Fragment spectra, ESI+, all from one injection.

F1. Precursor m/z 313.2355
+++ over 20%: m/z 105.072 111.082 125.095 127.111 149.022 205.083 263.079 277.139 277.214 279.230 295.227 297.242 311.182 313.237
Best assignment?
Tentative composition C18H33O4+. This scan alone may not settle the call. Much of the strong signal is not assigned to this ion. RT 321 s.

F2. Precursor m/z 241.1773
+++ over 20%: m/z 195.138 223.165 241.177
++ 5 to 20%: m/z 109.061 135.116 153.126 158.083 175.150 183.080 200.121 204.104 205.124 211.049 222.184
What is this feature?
Tentative composition C12H26NaO3+. This scan alone may not settle the call. RT 322 s.

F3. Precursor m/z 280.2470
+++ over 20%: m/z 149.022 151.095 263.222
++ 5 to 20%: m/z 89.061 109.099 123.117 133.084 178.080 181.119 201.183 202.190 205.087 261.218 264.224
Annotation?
Tentative composition C14H34NO4+. This scan alone may not settle the call. RT 322 s.

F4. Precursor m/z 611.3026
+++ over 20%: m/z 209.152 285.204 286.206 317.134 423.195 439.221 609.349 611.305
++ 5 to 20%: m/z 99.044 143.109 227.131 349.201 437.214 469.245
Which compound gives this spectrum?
Tentative composition C29H48NaO12+. This ion alone may not settle the call. RT 323 s.

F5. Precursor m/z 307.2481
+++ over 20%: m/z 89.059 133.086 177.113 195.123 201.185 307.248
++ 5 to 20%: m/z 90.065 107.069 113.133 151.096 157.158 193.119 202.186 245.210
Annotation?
Tentatively CCCCCCCCOCCOCCOCCOCCO (C16H34O5, [M+H]+). RT 324 s.
Assigned peaks: 89.059: C4H9O2+; 107.069: C4H11O3+; 113.133: C8H17+; 133.086: C6H13O3+; 151.096: C6H15O4+; 157.158: C10H21O+; 177.113: C8H17O4+; 195.123: C8H19O5+; 201.185: C12H25O2+; 245.210: C14H29O3+ (loss of C2H6O2); 307.248: C16H35O5+ (precursor)
Candidates for C16H34O5 [M+H]+, with the chance of each: CCCCCCCCOCCOCCOCCOCCO (56%); something else (44%)

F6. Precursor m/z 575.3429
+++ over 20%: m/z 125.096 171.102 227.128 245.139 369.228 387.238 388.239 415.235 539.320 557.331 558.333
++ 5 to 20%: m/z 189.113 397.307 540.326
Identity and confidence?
Tentative composition C29H51O11+. RT 328 s.
Assigned peaks: 125.096: C8H13O+; 171.102: C9H15O3+; 189.113: C9H17O4+; 227.128: C12H19O4+; 245.139: C12H21O5+; 369.228: C20H33O6+; 387.238: C20H35O7+; 415.235: C21H35O8+; 539.320: C29H47O9+ (loss of 2 H2O); 540.326: C29H48O9+•; 557.331: C29H49O10+ (loss of H2O)

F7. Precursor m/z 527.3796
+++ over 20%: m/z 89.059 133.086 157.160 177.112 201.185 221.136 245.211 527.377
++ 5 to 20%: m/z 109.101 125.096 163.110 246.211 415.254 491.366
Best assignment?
Tentative composition C26H55O10+. RT 333 s.
Assigned peaks: 89.059: C4H9O2+; 109.101: C8H13+; 125.096: C8H13O+; 133.086: C6H13O3+; 157.160: C10H21O+; 177.112: C8H17O4+; 201.185: C12H25O2+; 245.211: C14H29O3+; 415.254: C18H39O10+; 527.377: C26H55O10+ (precursor)
Candidates for C26H54O10 [M+H]+, with the chance of each: CCCCCCCCOCCOCCOCCOCCOCCOCCOCCOCCOCCO (20%); CC(C)(C)CC(C)(C)OCCOCCOCCOCCOCCOCCOCCOCCOCCO (4%); something else (76%)

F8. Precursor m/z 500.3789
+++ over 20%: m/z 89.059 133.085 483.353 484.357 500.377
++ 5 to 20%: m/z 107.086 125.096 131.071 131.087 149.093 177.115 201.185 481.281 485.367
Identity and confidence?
Tentative composition C24H54NO9+. This scan alone may not settle the call. RT 333 s.
Assigned peaks: 89.059: C4H9O2+; 107.086: C8H11+; 125.096: C8H13O+; 131.071: C6H11O3+; 133.085: C6H13O3+; 177.115: C11H15NO+•; 201.185: C12H25O2+; 483.353: C24H51O9+ (loss of NH3); 500.377: C24H54NO9+ (precursor)
Candidates for C24H50O9 [M+NH4]+, with the chance of each: CCCCCCCCOCCOCCOCCOCCOCCOCCOCCOCCO (11%); something else (89%)

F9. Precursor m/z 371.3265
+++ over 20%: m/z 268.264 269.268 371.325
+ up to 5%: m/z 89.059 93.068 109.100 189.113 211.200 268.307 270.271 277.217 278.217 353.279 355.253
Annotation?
The ion is C21H43N2O3+. This scan alone may not settle the call. RT 334 s.
Assigned peaks: 268.264: C17H34NO+; 371.325: C21H43N2O3+ (precursor)

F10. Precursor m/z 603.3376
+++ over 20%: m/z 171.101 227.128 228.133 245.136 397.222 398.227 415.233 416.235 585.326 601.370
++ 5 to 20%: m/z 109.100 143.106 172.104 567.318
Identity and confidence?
Tentative composition C30H51O12+. RT 335 s.
Assigned peaks: 109.100: C8H13+; 143.106: C8H15O2+; 171.101: C9H15O3+; 227.128: C12H19O4+; 397.222: C21H33O7+; 398.227: C21H34O7+•; 415.233: C21H35O8+; 567.318: C30H47O10+ (loss of 2 H2O); 585.326: C30H49O11+ (loss of H2O)

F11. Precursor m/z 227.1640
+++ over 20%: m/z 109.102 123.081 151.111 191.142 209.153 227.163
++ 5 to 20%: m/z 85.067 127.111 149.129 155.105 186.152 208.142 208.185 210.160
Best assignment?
The ion is C13H23O3+. RT 337 s.

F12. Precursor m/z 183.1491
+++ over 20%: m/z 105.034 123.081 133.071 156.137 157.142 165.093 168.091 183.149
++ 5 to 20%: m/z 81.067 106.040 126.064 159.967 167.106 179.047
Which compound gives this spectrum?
Tentative composition C10H19N2O+. Much of the strong signal is not assigned to this ion. RT 337 s.

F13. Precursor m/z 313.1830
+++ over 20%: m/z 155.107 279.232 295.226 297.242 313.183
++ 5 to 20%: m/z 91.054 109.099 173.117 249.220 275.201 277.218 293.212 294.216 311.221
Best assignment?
Fragments with one fitting formula: 91.054 C7H7+. RT 340 s.

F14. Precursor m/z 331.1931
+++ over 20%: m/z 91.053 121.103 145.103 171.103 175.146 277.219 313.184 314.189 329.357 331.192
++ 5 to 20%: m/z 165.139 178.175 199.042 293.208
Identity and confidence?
Tentative composition C20H27O4+. This scan alone may not settle the call. Much of the strong signal is not assigned to this ion. RT 341 s.

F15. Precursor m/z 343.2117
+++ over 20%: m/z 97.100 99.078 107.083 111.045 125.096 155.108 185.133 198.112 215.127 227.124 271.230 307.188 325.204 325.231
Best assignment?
Tentative composition C18H31O6+. This scan alone may not settle the call. RT 341 s.

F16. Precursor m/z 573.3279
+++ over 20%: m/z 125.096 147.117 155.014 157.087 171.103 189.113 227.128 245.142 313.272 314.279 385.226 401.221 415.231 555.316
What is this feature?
Precursor loses H2O to 555.316. Fragments with one fitting formula: 147.117 C11H15+. RT 342 s.

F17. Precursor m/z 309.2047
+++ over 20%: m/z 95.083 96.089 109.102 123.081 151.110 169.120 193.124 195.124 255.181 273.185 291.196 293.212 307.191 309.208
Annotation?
Tentative composition C18H29O4+. This scan alone may not settle the call. Much of the strong signal is not assigned to this ion. RT 342 s.

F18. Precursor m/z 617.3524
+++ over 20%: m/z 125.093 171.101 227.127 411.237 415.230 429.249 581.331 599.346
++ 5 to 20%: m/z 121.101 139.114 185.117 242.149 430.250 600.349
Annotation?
Tentative composition C31H53O12+. RT 343 s.
Assigned peaks: 121.101: C9H13+; 171.101: C9H15O3+; 185.117: C10H17O3+; 227.127: C12H19O4+; 411.237: C22H35O7+; 415.230: C21H35O8+; 429.249: C22H37O8+; 581.331: C31H49O10+ (loss of 2 H2O); 599.346: C31H51O11+ (loss of H2O)

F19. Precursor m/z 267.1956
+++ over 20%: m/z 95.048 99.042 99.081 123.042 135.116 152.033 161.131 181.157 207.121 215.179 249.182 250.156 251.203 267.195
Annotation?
The ion is C16H27O3+. This scan alone may not settle the call. RT 343 s.

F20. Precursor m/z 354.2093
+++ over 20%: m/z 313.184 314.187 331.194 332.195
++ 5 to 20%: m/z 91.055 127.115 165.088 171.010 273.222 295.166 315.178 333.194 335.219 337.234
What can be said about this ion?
Fragments with one fitting formula: 91.055 C7H7+. RT 343 s.

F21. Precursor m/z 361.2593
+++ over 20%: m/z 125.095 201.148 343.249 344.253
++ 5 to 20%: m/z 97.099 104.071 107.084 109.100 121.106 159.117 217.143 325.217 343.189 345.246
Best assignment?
Likely formula C19H36O6 ([M+H]+, ion C19H37O6+). This scan alone may not settle the call. RT 343 s.
Assigned peaks: 125.095: C8H13O+; 159.117: C12H15+; 201.148: C11H21O3+; 217.143: C11H21O4+; 343.249: C19H35O5+ (loss of H2O)

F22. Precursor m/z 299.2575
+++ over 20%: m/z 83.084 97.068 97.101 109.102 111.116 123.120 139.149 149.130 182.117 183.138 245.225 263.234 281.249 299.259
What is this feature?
The ion is C18H35O3+. Much of the strong signal is not assigned to this ion. RT 344 s.

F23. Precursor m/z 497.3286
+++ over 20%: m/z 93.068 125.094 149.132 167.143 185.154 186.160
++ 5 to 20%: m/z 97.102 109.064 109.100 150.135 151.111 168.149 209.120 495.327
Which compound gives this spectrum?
Fragments with one fitting formula: 149.132 C11H17+, 109.100 C8H13+, 97.102 C7H13+. RT 344 s.

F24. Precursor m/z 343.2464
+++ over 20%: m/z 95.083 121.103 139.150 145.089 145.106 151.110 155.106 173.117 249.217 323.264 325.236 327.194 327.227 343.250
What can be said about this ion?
Tentative composition C19H35O5+. This scan alone may not settle the call. Much of the strong signal is not assigned to this ion. RT 345 s.

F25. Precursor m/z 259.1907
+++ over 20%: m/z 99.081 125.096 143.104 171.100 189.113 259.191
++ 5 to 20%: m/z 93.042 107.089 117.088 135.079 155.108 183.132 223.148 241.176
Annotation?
Likely formula C14H26O4 ([M+H]+, ion C14H27O4+). RT 346 s.

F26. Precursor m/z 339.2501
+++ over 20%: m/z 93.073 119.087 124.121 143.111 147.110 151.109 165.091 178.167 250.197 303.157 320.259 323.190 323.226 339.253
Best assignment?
Tentative composition C18H36NaO4+. This scan alone may not settle the call. Much of the strong signal is not assigned to this ion. RT 346 s.

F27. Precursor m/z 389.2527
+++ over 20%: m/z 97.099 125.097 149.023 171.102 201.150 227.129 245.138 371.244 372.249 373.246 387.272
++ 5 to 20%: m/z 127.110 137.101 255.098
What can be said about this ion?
Tentative composition C20H37O7+. This scan alone may not settle the call. RT 346 s.

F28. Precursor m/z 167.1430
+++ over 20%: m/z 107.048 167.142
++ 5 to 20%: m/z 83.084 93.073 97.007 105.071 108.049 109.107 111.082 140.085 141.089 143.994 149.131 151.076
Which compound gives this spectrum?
The ion is C11H19O+. RT 347 s.

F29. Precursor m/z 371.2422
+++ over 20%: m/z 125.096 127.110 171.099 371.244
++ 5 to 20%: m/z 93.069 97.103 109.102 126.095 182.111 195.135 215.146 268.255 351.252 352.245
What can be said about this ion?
Tentative composition C20H35O6+. RT 347 s.

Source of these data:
Listed for the study as a whole: Homo sapiens, environmental samples
Instrument: maXis
Preparation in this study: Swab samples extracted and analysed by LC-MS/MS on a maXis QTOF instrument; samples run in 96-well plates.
Material: house floor surface
Project: Amazon skin and environmental samples
